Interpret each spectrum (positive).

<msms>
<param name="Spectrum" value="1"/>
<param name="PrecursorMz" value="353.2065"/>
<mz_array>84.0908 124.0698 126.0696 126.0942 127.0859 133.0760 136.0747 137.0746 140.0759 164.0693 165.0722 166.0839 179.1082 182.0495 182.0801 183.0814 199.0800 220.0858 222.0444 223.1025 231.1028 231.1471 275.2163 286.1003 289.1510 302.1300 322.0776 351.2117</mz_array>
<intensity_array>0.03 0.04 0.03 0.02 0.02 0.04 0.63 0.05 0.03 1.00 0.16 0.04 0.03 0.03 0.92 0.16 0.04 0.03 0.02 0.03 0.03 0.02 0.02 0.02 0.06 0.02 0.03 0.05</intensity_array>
<annotation>"" "" "" "" "" "" "C8H10NO+" "" "" "C9H10NO2+ (C9H19NO3 lost)" "" "" "" "" "C9H12NO3+ (C9H17NO2 lost)" "" "" "" "" "" "" "" "" "" "" "" "" ""</annotation>
</msms>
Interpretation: Ion C18H29N2O5+, likely [M+H]+ of C18H28N2O5; structure open. This scan alone may not settle the call. It comes off at 170 s.

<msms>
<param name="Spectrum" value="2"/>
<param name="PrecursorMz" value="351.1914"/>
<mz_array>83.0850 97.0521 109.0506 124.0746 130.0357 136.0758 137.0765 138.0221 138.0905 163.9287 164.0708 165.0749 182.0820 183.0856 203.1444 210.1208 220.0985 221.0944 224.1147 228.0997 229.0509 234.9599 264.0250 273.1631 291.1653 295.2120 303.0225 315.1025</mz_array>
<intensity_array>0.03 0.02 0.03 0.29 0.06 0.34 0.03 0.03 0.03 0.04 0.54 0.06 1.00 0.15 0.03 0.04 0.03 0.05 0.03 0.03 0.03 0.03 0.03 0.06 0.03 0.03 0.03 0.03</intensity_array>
<annotation>"" "" "" "C7H10NO+" "" "C8H10NO+" "" "" "" "" "C9H10NO2+ (C9H17NO3 lost)" "" "" "" "" "" "" "" "" "" "" "" "" "" "" "" "" ""</annotation>
</msms>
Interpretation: Ion C18H27N2O5+, likely [M+H]+ of C18H26N2O5; structure open. This scan alone may not settle the call. It comes off at 171 s.

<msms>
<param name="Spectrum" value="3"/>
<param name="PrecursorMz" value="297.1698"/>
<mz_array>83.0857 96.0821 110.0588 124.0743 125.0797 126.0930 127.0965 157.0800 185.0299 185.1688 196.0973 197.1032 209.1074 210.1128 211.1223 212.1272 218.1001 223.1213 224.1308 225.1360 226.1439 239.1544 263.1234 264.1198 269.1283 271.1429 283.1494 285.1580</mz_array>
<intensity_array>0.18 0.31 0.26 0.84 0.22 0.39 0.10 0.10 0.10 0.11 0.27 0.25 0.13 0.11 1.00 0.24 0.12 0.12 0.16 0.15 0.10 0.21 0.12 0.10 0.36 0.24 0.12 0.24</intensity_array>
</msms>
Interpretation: Ion formula probably C17H21N4O+. Much of the strong signal is not assigned to this ion. It comes off at 172 s.

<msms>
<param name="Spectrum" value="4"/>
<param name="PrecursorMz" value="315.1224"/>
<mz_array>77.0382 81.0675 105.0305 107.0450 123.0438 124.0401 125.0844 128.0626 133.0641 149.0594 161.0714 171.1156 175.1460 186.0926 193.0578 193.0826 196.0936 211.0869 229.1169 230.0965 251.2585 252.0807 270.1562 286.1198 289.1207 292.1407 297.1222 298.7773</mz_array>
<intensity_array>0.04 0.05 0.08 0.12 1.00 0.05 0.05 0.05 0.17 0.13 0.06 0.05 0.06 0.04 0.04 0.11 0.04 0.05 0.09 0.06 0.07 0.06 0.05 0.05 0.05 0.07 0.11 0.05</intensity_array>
<annotation>"C6H5+" "" "" "" "C7H7O2+ (C11H12O3 lost)" "" "" "" "C9H9O+ (C9H10O4 lost)" "C9H9O2+ (C9H10O3 lost)" "" "C13H15+ (C5H4O5 lost)" "" "" "" "" "" "" "" "" "" "" "" "" "" "" "" ""</annotation>
</msms>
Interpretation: Ion C18H19O5+, likely [M+H]+ of C18H18O5; structure open. It comes off at 173 s.
Chance of each structure for C18H18O5 [M+H]+: 6-Hydroxyenterolactone, O=C1OCC(Cc2cccc(O)c2)C1Cc1cc(O)ccc1O, p=10% | 6'-Hydroxyenterolactone, O=C1OCC(Cc2cc(O)ccc2O)C1Cc1cccc(O)c1, p=4% | 2'-Hydroxyenterolactone, O=C1OCC(Cc2cccc(O)c2O)C1Cc1cccc(O)c1, p=4% | none of these, p=82%

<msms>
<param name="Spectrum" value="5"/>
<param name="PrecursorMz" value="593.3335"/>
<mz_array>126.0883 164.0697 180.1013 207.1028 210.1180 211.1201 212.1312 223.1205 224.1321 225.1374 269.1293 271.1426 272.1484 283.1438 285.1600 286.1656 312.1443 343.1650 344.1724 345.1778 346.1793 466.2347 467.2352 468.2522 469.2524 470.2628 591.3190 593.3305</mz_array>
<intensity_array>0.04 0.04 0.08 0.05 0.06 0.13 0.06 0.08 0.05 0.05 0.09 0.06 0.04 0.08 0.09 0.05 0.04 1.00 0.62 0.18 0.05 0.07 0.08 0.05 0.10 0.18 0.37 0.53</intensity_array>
<annotation>"" "" "C10H14NO2+" "" "" "C11H17NO3+•" "" "" "" "C15H17N2+" "" "C16H19N2O2+" "" "C17H19N2O2+" "C17H21N2O2+" "C14H24NO5+" "" "C19H23N2O4+" "C19H24N2O4+•" "" "" "" "" "C31H34NO3+ (C2H11N3O3 lost)" "" "C26H36N3O5+ (C7H9NO lost)" "" "C33H45N4O6+ precursor"</annotation>
</msms>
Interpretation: Ion C33H45N4O6+, likely [M+H]+ of C33H44N4O6; structure open. It comes off at 174 s.
Chance of each structure for C33H44N4O6 [M+H]+: CCC1=C(C)C(=O)NC1CC1=NC(=Cc2[nH]c(CC3NC(=O)C(CC)C3C)c(C)c2CCC(=O)O)C(CCC(=O)O)=C1C (in silico), p=12% | CCC=C(C)C(Cc1[nH]c(C=C2N=C(CC3NC(=O)C(C)=C3CC)C(C)=C2CCC(=O)O)c(CCC(=O)O)c1C)NC=O, p=4% | none of these, p=84%

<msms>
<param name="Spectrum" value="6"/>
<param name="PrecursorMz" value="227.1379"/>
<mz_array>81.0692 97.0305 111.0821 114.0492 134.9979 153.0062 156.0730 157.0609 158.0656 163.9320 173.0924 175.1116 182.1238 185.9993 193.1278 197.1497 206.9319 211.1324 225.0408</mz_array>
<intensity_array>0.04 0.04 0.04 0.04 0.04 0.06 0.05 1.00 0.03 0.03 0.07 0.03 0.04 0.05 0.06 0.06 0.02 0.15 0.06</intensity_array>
<annotation>"" "" "" "" "" "" "" "C6H9N2O3+ (C5H10 lost)" "" "" "C7H13N2O3+ (C4H6 lost)" "" "" "" "" "" "" "" ""</annotation>
</msms>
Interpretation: Ion C11H19N2O3+, likely [M+H]+ of C11H18N2O3; structure open. This scan alone may not settle the call. It comes off at 180 s.
Chance of each structure for C11H18N2O3 [M+H]+: pentobarbital, CCCC(C)C1(CC)C(=O)NC(=O)NC1=O, p=24% | 5-ethyl-5-pentan-3-yl-1,3-diazinane-2,4,6-trione, CCC(CC)C1(CC)C(=O)NC(=O)NC1=O, p=14% | 5-ethyl-1-pentan-2-yl-1,3-diazinane-2,4,6-trione, CCCC(C)N1C(=O)NC(=O)C(CC)C1=O, p=5% | Amobarbital, CCC1(CCC(C)C)C(=O)N=C(O)NC1=O, p=4% | CCC1C(=O)NC(=O)N(C(CC)CC)C1=O (in silico), p=3% | none of these, p=50%

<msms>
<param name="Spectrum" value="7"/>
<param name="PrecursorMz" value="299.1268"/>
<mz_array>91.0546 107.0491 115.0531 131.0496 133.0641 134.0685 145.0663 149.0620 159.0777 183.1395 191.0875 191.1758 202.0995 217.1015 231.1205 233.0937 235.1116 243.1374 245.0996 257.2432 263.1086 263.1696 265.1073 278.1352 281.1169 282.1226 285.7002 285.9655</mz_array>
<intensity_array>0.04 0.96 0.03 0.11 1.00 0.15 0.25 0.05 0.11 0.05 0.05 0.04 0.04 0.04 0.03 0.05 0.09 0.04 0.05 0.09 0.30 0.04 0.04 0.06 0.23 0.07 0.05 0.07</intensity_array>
<annotation>"C7H7+" "C7H7O+ (C11H12O3 lost)" "" "C9H7O+ (C9H12O3 lost)" "C9H9O+ (C9H10O3 lost)" "" "" "" "" "" "" "" "" "" "" "" "C17H15O+ (CH2O2 + H2O lost)" "" "" "" "" "" "" "" "C18H17O3+ (H2O lost)" "" "" ""</annotation>
</msms>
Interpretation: [M+H]+ of C18H18O4; best candidate, uncertain: Enterolactone, O=C1OCC(Cc2cccc(O)c2)C1Cc1cccc(O)c1. This scan alone may not settle the call. It comes off at 184 s.
Chance of each structure for C18H18O4 [M+H]+: Enterolactone, O=C1OCC(Cc2cccc(O)c2)C1Cc1cccc(O)c1, p=52% | 3,4-bis[(4-hydroxyphenyl)methyl]oxolan-2-one, O=C1OCC(Cc2ccc(O)cc2)C1Cc1ccc(O)cc1, p=6% | O=C1OCC(Cc2ccccc2O)C1Cc1cccc(O)c1 (in silico), p=3% | none of these, p=39%

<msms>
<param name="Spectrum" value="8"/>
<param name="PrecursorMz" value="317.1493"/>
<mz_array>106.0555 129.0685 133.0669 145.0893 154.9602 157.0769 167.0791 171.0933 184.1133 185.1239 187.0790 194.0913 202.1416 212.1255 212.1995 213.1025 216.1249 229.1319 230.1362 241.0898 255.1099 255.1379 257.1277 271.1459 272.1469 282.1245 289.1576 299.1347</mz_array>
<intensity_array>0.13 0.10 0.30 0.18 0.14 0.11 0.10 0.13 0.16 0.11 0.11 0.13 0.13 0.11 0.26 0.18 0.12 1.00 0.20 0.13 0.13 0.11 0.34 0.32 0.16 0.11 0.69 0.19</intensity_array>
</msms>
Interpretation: Ion C17H21N2O4+, likely [M+H]+ of C17H20N2O4; structure open. It comes off at 185 s.

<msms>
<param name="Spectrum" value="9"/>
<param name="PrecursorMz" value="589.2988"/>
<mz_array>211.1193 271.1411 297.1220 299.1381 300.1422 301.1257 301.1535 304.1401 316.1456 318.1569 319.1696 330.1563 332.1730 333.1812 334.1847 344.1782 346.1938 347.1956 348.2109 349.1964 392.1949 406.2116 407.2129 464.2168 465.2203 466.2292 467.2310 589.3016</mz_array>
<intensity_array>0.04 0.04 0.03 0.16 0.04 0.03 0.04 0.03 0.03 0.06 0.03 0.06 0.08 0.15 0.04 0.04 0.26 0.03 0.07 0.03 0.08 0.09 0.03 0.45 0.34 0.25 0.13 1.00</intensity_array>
<annotation>"C9H15N4O2+" "" "C17H17N2O3+" "C17H19N2O3+" "" "" "C17H21N2O3+" "" "" "C17H22N2O4+•" "C22H23O2+" "C18H22N2O4+•" "C18H24N2O4+•" "C18H25N2O4+" "" "" "" "" "C15H30N3O6+" "" "C23H26N3O3+ (C10H15NO3 lost)" "C24H28N3O3+ (C9H13NO3 lost)" "" "C26H30N3O5+ (C7H11NO lost)" "" "" "C30H31N2O3+ (C3H10N2O3 lost)" "C33H41N4O6+ precursor"</annotation>
</msms>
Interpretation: Ion C33H41N4O6+, likely [M+H]+ of C33H40N4O6; structure open. Likely class: Tetrapyrroles and derivatives. It comes off at 187 s.
Chance of each structure for C33H40N4O6 [M+H]+: CC=C1C(=CC2=NC(=Cc3[nH]c(CC4NC(=O)C(CC)=C4C)c(C)c3CCC(=O)O)C(CCC(=O)O)=C2C)NC(=O)C1C (in silico), p=13% | none of these, p=87%

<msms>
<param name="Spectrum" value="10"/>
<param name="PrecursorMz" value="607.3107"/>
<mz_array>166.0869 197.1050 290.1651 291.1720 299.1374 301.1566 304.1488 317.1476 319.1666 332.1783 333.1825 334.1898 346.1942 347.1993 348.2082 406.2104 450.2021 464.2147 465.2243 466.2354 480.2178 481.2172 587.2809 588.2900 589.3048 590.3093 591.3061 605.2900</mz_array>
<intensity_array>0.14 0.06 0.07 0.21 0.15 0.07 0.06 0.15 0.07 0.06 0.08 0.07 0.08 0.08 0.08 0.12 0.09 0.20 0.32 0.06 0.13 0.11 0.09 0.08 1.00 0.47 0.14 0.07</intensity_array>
<annotation>"C9H12NO2+" "" "C19H20N3+" "C19H21N3+•" "C17H19N2O3+" "" "C12H22N3O6+" "C17H21N2O4+" "" "" "" "C21H24N3O+" "" "C24H27O2+" "" "C24H28N3O3+" "C25H28N3O5+ (C8H15NO2 lost)" "C26H30N3O5+ (C7H13NO2 lost)" "" "C31H32NO3+ (C2H11N3O4 lost)" "C31H30NO4+ (C2H13N3O3 lost)" "C26H31N3O6+•" "" "" "" "" "" ""</annotation>
</msms>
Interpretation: Ion C33H43N4O7+, likely [M+H]+ of C33H42N4O7; structure open. Likely class: Tetrapyrroles and derivatives. It comes off at 188 s.

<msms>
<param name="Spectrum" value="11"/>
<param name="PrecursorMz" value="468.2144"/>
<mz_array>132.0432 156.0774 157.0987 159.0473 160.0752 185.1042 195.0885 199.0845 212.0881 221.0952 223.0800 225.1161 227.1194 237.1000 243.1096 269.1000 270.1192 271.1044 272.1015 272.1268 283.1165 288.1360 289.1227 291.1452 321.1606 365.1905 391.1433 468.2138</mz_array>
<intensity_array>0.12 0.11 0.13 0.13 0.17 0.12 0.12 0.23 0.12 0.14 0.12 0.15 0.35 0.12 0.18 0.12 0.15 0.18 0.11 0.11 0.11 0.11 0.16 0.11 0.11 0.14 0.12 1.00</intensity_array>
<annotation>"C8H6NO+" "" "" "" "C10H10NO+" "" "C10H13NO3+•" "" "C5H14N3O6+" "C16H13O+" "" "" "" "C12H15NO4+•" "C11H17NO5+•" "" "C12H18N2O5+•" "C12H17NO6+•" "C14H14N3O3+ (C11H16O3 lost)" "C16H18NO3+ (C9H12N2O3 lost)" "C14H19O6+ (C11H11N3 lost)" "C17H20O4+•" "C20H17O2+ (C5H13N3O4 lost)" "C16H21NO4+•" "C20H21N2O2+ (C5H9NO4 lost)" "" "" "C25H30N3O6+ precursor"</annotation>
</msms>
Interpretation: Ion formula probably C25H30N3O6+. This scan alone may not settle the call. It comes off at 188 s.

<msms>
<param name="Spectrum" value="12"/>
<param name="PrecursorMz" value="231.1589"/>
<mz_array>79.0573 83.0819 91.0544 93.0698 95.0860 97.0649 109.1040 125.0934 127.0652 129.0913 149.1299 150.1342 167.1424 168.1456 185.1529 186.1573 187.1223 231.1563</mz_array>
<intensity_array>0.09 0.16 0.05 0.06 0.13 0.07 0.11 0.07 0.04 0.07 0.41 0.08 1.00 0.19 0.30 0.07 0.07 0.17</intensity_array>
<annotation>"" "" "C7H7+ (C5H16O4 lost)" "C7H9+ (C5H14O4 lost)" "C7H11+ (C5H12O4 lost)" "C6H9O+ (C6H14O3 lost)" "" "" "" "C7H13O2+ (C5H10O2 lost)" "" "" "C11H19O+ (CH2O2 + H2O lost)" "" "C11H21O2+ (CH2O2 lost)" "" "" "C12H23O4+ precursor"</annotation>
</msms>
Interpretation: Ion C12H23O4+, likely [M+H]+ of C12H22O4; structure open. This scan alone may not settle the call. It comes off at 189 s.
Chance of each structure for C12H22O4 [M+H]+: Dodecanedioic acid, O=C(O)CCCCCCCCCCC(=O)O, p=36% | none of these, p=64%

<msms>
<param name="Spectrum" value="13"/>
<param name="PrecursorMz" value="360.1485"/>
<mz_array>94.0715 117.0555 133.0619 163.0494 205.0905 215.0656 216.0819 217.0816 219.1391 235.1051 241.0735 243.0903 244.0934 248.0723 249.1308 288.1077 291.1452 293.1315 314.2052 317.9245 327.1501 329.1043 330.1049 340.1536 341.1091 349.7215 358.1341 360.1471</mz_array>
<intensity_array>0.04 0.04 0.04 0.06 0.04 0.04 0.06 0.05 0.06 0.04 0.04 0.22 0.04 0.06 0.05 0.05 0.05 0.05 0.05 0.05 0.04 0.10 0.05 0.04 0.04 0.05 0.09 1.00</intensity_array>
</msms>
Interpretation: [M+H]+ of C25H17N3; best candidate, uncertain: Turbomycin A, C1=Nc2ccccc2C1=C(c1c[nH]c2ccccc12)c1c[nH]c2ccccc12. It comes off at 192 s.

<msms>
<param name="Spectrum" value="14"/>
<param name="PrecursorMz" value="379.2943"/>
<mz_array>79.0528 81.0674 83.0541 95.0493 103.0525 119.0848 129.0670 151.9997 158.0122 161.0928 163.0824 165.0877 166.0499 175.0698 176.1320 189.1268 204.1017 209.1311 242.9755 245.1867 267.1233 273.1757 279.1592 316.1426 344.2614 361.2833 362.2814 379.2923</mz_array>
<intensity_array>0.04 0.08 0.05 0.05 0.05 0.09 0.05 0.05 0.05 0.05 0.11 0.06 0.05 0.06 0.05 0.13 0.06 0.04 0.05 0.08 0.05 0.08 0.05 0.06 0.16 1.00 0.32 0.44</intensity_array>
<annotation>"" "" "" "C6H7O+" "" "C9H11+" "" "" "" "" "" "" "C8H8NO3+" "" "" "C13H17O+ (C9H22N2O2 lost)" "C12H14NO2+ (C10H25NO lost)" "" "" "C12H25N2O3+ (C10H14 lost)" "" "" "" "" "" "C22H37N2O2+ (H2O lost)" "" "C22H39N2O3+ precursor"</annotation>
</msms>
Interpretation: Ion formula probably C22H39N2O3+. It comes off at 193 s.

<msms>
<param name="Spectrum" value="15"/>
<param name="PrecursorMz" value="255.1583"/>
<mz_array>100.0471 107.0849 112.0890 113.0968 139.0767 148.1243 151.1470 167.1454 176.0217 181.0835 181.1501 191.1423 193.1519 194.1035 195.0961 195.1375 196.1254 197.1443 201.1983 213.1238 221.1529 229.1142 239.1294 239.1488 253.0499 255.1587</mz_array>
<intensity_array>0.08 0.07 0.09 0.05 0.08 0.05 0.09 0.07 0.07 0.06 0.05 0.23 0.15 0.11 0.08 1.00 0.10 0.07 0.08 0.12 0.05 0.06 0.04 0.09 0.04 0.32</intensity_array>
<annotation>"" "C8H11+ (C6H12O4 lost)" "" "" "" "" "C11H19+ (C3H4O4 lost)" "" "" "" "" "C13H19O+ (CH2O2 + H2O lost)" "" "" "" "C12H19O2+ (C2H4O2 lost)" "" "" "" "" "" "" "" "" "" "C14H23O4+ precursor"</annotation>
</msms>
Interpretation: Ion formula probably C14H23O4+. It comes off at 205 s.

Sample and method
Source: Homo sapiens
Instrument: maXis
This injection: material: feces; clinical group: healthy; method: reverse phase C18, ESI positive, maXis II; extract: methanol-water (1:1)
Data set: twin study
